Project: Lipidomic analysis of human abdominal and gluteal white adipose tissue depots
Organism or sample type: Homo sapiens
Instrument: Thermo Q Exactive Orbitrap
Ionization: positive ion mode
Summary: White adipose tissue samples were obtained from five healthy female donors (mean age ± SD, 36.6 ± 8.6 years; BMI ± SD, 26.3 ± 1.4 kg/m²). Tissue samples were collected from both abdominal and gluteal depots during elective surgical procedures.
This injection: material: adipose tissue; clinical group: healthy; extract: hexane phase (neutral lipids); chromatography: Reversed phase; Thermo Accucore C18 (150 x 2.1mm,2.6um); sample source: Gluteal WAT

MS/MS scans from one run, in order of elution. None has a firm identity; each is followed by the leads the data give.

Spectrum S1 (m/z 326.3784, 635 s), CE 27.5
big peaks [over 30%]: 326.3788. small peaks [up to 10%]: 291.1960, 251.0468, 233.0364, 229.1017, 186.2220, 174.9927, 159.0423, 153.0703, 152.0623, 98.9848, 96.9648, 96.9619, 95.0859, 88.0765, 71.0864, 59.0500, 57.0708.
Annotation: Ion formula probably C22H48N+. This spectrum alone may not be enough to confirm it.

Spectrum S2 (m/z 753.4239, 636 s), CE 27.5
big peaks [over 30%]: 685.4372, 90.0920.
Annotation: Candidate ion formulas, none certain: C44H57N4O7+, score 0.10. By mass alone: 90.0920 C4H12NO+.

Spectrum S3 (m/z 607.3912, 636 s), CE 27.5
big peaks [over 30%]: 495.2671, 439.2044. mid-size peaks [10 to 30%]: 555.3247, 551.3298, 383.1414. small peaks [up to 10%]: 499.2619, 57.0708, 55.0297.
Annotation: Ion C38H56O4P+, likely [M+H]+ of C38H55O4P; structure open. (p = 0.88).
Candidates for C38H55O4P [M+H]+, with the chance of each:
  0.16 CC(C)(C)c1ccc(OP(=O)(Oc2ccc(C(C)(C)C)cc2C(C)(C)C)Oc2ccc(C(C)(C)C)cc2C(C)(C)C)cc1 (in silico)
  0.04 (2-tert-butylphenyl) bis(2,4-ditert-butylphenyl) phosphate, CC(C)(C)c1ccc(OP(=O)(Oc2ccccc2C(C)(C)C)Oc2ccc(C(C)(C)C)cc2C(C)(C)C)c(C(C)(C)C)c1
  0.80 other
Fragment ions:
  57.0708 = C4H9+
  383.1414 = C22H24O4P+
  439.2044 = C26H32O4P+
  495.2671 = C30H40O4P+
  551.3298 = C34H48O4P+
